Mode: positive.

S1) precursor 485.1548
123.016 (136) (C3H4N2NaO2+)
175.009 (232)
177.110 (186) (C7H14N4Na+)
208.067 (225)
215.041 (99)
216.075 (110)
233.072 (85)
247.043 (1000)
248.052 (154)
258.044 (107)
261.094 (214)
286.039 (77)
300.077 (214)
304.102 (501)
305.102 (177)
340.115 (86)
357.131 (144)
360.093 (257)
385.119 (90) (C15H18N6NaO5+ loss of C5H5FO)
467.246 (161)
481.929 (155)
485.152 (837) (C20H23FN6NaO6+ precursor)
Identity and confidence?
C20H23FN6NaO6+; most likely C20H23FN6O6 as [M+Na]+. No structure assigned. Class: Carboxylic acids and derivatives. It comes off at 4.2 min.
Ranked candidates for C20H23FN6O6 [M+Na]+: 44% CC(=O)NNC(=O)C(=O)NC(C)(C)c1nc(C(=O)NCc2ccc(F)cc2)c(O)c(=O)n1C; 56% other

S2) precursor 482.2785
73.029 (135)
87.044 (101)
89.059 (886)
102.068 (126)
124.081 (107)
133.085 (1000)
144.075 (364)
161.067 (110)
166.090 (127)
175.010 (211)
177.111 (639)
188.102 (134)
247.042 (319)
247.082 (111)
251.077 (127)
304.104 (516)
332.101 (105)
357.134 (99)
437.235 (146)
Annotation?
Fragments with one fitting formula: 89.059 C4H9O2+, 87.044 C4H7O2+, 73.029 C3H5O2+. Commonly read as 89.059 (polyethylene glycol unit), though other structures fit. It comes off at 4.3 min.

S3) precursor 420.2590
89.061 (81)
93.068 (61)
103.053 (59) (C8H7+)
109.045 (138)
120.081 (33)
121.065 (1000) (C8H9O+ (*CCOc1ccccc1))
122.068 (47)
133.085 (69) (C6H13O3+ (*CCOCCOCCO))
147.080 (75) (C10H11O+)
149.095 (45) (C10H13O+)
165.091 (250) (C10H13O2+ (*CCOCCOc1ccccc1))
166.098 (64)
177.111 (46) (C8H17O4+ (*CCOCCOCCOCCO))
403.231 (33)
Identity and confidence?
Likely OCCOCCOCCOCCOCCOCCOCCOc1ccccc1 (C20H34O8, [M+NH4]+). Class: Phenol ethers. It comes off at 4.3 min.
Ranked candidates for C20H34O8 [M+NH4]+: 76% OCCOCCOCCOCCOCCOCCOCCOc1ccccc1; 24% other

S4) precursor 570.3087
161.132 (163) (C12H17+)
165.089 (98)
250.159 (94) (C18H20N+)
255.212 (203) (C16H31S+)
353.179 (551) (C19H29O4S+)
354.185 (91)
394.310 (279) (C27H40NO+ loss of C2H8O7S)
412.322 (742)
413.325 (156)
430.330 (331) (C27H44NO3+ loss of C2H4O5S)
431.333 (125)
463.252 (246) (C26H39O5S+ loss of C3H9NO3)
472.343 (134) (C29H46NO4+ loss of H2O4S)
473.342 (101)
492.278 (144) (C27H42NO5S+ loss of C2H6O3)
510.289 (1000) (C27H44NO6S+ loss of C2H4O2)
511.291 (374)
512.287 (95)
552.302 (92)
567.309 (254)
567.647 (131)
570.309 (556) (C29H48NO8S+ precursor)
What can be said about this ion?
C29H48NO8S+; most likely C29H47NO8S as [M+H]+. No structure assigned. Class: Steroids and steroid derivatives. It comes off at 4.3 min.

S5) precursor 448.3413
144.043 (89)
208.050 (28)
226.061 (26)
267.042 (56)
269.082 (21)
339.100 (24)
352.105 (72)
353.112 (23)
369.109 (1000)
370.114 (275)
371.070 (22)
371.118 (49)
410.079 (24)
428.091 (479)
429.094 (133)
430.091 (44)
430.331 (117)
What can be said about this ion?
Best ion formula, uncertain: C27H46NO4+. Much of the strong signal is not assigned to this ion. It comes off at 4.3 min.

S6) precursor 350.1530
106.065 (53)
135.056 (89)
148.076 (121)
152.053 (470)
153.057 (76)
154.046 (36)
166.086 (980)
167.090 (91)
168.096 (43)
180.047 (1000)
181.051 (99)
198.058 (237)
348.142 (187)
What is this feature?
Formula candidates: C17H24N3O3S+ 0.61. If right, neutral C17H23N3O3S, [M+H]+. If C17H24N3O3S+: peaks explained: 198.058 C9H12NO2S+, 180.047 C9H10NOS+, 166.086 C9H12NO2+, 152.053 C8H10NS+, 148.076 C9H10NO+, 106.065 C7H8N+. It comes off at 4.4 min.

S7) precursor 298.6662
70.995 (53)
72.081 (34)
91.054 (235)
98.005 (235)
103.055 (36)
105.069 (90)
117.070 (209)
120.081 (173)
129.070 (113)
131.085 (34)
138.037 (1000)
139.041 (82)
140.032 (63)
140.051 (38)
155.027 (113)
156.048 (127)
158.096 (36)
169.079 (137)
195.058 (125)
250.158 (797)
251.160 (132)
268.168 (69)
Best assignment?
Fragments with one fitting formula: 91.054 C7H7+. Commonly read as 91.054 (benzyl or tropylium), though other structures fit. It comes off at 4.4 min.

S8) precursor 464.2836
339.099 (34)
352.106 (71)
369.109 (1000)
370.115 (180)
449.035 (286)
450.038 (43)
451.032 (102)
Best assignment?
The ion is C22H42NO9+. This scan alone may not settle the call. Much of the strong signal is not assigned to this ion. It comes off at 4.4 min.

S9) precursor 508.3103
87.045 (62)
89.059 (414) (C4H9O2+)
93.070 (113) (C7H9+)
120.077 (61)
121.064 (1000) (C8H9O+)
122.066 (69)
129.102 (84)
133.085 (276) (C6H13O3+)
165.088 (480)
166.093 (105)
177.110 (122)
185.126 (56)
209.116 (207) (C12H17O3+)
369.107 (161)
370.112 (113)
449.031 (70)
451.035 (60)
Identity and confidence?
Best ion formula, uncertain: C24H46NO10+. Another ion of the same compound would help confirm this. It comes off at 4.5 min.

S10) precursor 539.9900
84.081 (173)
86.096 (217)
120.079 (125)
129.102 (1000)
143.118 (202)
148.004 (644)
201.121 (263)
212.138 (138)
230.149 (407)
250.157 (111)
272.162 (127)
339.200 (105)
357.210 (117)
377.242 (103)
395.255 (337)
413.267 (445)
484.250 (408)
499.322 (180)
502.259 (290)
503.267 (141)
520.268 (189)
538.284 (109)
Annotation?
Fragments with one fitting formula: 143.118 C7H15N2O+, 129.102 C6H13N2O+, 86.096 C5H12N+, 84.081 C5H10N+. Commonly read as 86.096 (leucine or isoleucine immonium), 84.081 (lysine or pipecolate immonium), though other structures fit. It comes off at 4.5 min.

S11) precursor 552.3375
87.044 (38)
89.059 (256) (C4H9O2+ (*CCOCCO))
91.055 (27)
93.069 (54) (C7H9+)
94.069 (27)
113.056 (24)
119.048 (45) (C8H7O+)
121.064 (1000) (C8H9O+ (*CCOc1ccccc1))
122.069 (105)
133.086 (308) (C6H13O3+ (*CCOCCOCCO))
134.088 (41)
147.080 (121) (C10H11O+)
165.090 (652) (C10H13O2+ (*CCOCCOc1ccccc1))
166.094 (58)
177.110 (121)
193.120 (27)
209.118 (248)
221.138 (36)
253.142 (32)
535.312 (40)
536.237 (33)
537.234 (38)
Best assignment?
Likely OCCOCCOCCOCCOCCOCCOCCOCCOCCOCCOc1ccccc1 (C26H46O11, [M+NH4]+). It comes off at 4.5 min.
Ranked candidates for C26H46O11 [M+NH4]+: 72% OCCOCCOCCOCCOCCOCCOCCOCCOCCOCCOc1ccccc1; 28% other

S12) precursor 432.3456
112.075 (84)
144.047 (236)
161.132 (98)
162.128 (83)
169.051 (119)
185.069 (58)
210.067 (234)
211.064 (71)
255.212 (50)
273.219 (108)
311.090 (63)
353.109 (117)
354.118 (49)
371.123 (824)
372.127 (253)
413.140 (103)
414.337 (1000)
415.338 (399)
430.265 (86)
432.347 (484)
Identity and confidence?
Best ion formula, uncertain: C27H46NO3+. It comes off at 4.6 min.

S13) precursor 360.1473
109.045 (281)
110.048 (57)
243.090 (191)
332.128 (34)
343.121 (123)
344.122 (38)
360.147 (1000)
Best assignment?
Best ion formula, uncertain: C25H18N3+. This scan alone may not settle the call. It comes off at 4.7 min.

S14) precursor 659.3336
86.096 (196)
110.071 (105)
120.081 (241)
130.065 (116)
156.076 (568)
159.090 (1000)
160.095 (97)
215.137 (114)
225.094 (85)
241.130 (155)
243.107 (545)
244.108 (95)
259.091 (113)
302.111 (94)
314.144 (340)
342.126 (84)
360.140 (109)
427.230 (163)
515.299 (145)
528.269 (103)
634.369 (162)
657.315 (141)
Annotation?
Fragments with one fitting formula: 159.090 C10H11N2+, 156.076 C6H10N3O2+, 130.065 C9H8N+, 120.081 C8H10N+, 86.096 C5H12N+. Commonly read as 159.090 (tryptophan immonium), 120.081 (phenylalanine immonium), 86.096 (leucine or isoleucine immonium), though other structures fit. It comes off at 4.8 min.

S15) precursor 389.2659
133.100 (256) (C10H13+)
145.102 (214) (C11H13+)
147.115 (307)
157.100 (327) (C12H13+)
171.114 (179)
183.118 (266)
193.123 (210)
197.132 (251) (C15H17+ loss of C9H20O4)
199.146 (203) (C15H19+ loss of C9H18O4)
209.132 (205) (C16H17+ loss of C8H20O4)
225.163 (324) (C17H21+ loss of C7H16O4)
229.159 (171)
235.147 (197)
245.153 (377) (C16H21O2+ loss of C8H16O2)
271.168 (300) (C18H23O2+ loss of C6H14O2)
297.182 (216)
317.226 (354) (C24H29+ loss of H8O4)
335.237 (924) (C24H31O+ loss of 3 H2O)
353.245 (1000) (C24H33O2+ loss of 2 H2O)
354.249 (277)
355.128 (440)
371.255 (294) (C24H35O3+ loss of H2O)
Identity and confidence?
[M+H-2H2O]+ of C24H40O6; probably CC(CCC(=O)O)C1CCC2C3C(O)C(O)C4CC(O)CCC4(C)C3CC(O)C12C or a near isomer. Class: Steroids and steroid derivatives. It comes off at 4.8 min.
Ranked candidates: 11% 3beta,7alpha,12alpha-Trihydroxychol-5-en-24-oic Acid, CC(CCC(=O)O)C1CCC2C3C(O)C=C4CC(O)CCC4(C)C3CC(O)C12C as [M+H-H2O]+; 5% CC(CCC(=O)O)C1CCC2C3C(O)C(O)C4CC(O)CCC4(C)C3CC(O)C12C as [M+H-2H2O]+; 4% CC(CCC(=O)O)C1CCC2C3C(=O)C(O)C4CC(O)CCC4(C)C3CCC12C as [M+H-H2O]+; 80% other

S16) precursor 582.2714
72.079 (72)
98.006 (335) (C4H4NS+)
120.079 (104)
129.101 (167) (C6H13N2O+)
169.078 (322) (C8H13N2S+)
250.159 (1000) (C18H20N+)
251.160 (174)
268.169 (230)
269.168 (85)
285.196 (115) (C18H25N2O+)
311.173 (209)
347.155 (178) (C22H23N2S+)
348.156 (64)
365.169 (226)
366.170 (129)
382.196 (148) (C24H30O2S+•)
408.171 (76) (C23H26N3O2S+ loss of C7H14N2O3)
426.183 (501) (C23H28N3O3S+ loss of C7H12N2O2)
427.187 (165)
463.255 (89)
481.261 (101) (C27H37N4O2S+ loss of C3H3NO3)
507.245 (83)
What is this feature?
Tentatively CNC(=O)NC(C(=O)NC(Cc1ccccc1)CC(O)C(Cc1ccccc1)NC(=O)OCc1cncs1)C(C)C (C30H39N5O5S, [M+H]+). It comes off at 4.9 min.
Ranked candidates for C30H39N5O5S [M+H]+: 64% CNC(=O)NC(C(=O)NC(Cc1ccccc1)CC(O)C(Cc1ccccc1)NC(=O)OCc1cncs1)C(C)C; 36% other

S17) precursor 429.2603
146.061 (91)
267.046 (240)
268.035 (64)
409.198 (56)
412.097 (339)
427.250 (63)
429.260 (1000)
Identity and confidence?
Best ion formula, uncertain: C24H38NaO5+. This scan alone may not settle the call. It comes off at 4.9 min.

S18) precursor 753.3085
98.005 (62) (C4H4NS+)
154.031 (33)
155.026 (196) (C6H7N2OS+)
172.042 (82) (C7H10NO2S+)
185.072 (61)
203.084 (478)
204.086 (53)
229.063 (574)
230.065 (70)
250.158 (68)
282.125 (49)
300.137 (1000)
301.141 (148)
302.137 (58)
328.131 (449)
329.136 (90)
330.131 (37)
365.169 (48)
382.197 (34)
426.184 (288)
427.188 (84)
507.242 (35)
Annotation?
Tentatively CC(C)C(NC(=O)N(C)Cc1csc(C(C)(O)CO)n1)C(=O)NC(Cc1ccccc1)CC(O)C(Cc1ccccc1)NC(=O)OCc1cncs1 (C37H48N6O7S2, [M+H]+). Class: Carboxylic acids and derivatives. It comes off at 4.9 min.
Ranked candidates for C37H48N6O7S2 [M+H]+: 63% CC(C)C(NC(=O)N(C)Cc1csc(C(C)(O)CO)n1)C(=O)NC(Cc1ccccc1)CC(O)C(Cc1ccccc1)NC(=O)OCc1cncs1; 8% CC(C)C(NC(=O)N(C)Cc1csc(C(C)(C)OO)n1)C(=O)NC(Cc1ccccc1)CC(O)C(Cc1ccccc1)NC(=O)OCc1cncs1; 29% other

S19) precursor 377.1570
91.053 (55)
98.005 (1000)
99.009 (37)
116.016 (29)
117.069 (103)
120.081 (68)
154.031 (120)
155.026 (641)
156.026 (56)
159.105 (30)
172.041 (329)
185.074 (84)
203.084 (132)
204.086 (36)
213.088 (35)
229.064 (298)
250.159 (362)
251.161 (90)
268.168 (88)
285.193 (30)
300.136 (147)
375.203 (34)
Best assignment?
Fragments with one fitting formula: 120.081 C8H10N+, 117.069 C9H9+. It comes off at 4.9 min.

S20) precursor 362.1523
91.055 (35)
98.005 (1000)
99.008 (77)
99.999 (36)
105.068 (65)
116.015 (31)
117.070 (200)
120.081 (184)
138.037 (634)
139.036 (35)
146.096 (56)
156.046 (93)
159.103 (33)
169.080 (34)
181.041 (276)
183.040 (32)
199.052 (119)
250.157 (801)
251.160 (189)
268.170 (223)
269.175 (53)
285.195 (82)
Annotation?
Formula candidates: C18H24N3O3S+ 0.57. If right, neutral C18H23N3O3S, [M+H]+. If C18H24N3O3S+: main product ions: 268.170 C18H22NO+, 156.046 C7H10NOS+, 146.096 C10H12N+, 138.037 C7H8NS+, 120.081 C8H10N+, 117.070 C9H9+, 105.068 C8H9+, 98.005 C4H4NS+. It comes off at 5.0 min.

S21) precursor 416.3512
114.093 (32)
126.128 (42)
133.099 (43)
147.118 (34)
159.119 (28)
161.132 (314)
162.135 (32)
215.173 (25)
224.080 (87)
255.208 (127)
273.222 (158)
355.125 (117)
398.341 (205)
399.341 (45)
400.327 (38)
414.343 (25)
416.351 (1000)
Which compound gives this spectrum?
The ion is C27H46NO2+. This scan alone may not settle the call. It comes off at 5.0 min.

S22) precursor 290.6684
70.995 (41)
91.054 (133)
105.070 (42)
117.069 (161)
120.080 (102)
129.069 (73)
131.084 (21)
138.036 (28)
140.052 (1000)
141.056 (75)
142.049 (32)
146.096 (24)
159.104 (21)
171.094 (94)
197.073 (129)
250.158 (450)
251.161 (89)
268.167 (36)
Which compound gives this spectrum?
No confident match or formula. It comes off at 5.1 min.

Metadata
Source: Homo sapiens
Instrument: maXis
Preparation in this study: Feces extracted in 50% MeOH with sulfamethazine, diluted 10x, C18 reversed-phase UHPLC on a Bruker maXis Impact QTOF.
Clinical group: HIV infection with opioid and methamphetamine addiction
Treatment: with buffer
Extract: 50% methanol
Material: feces
Method: C18 RP-UHPLC, Bruker maXis Impact
Data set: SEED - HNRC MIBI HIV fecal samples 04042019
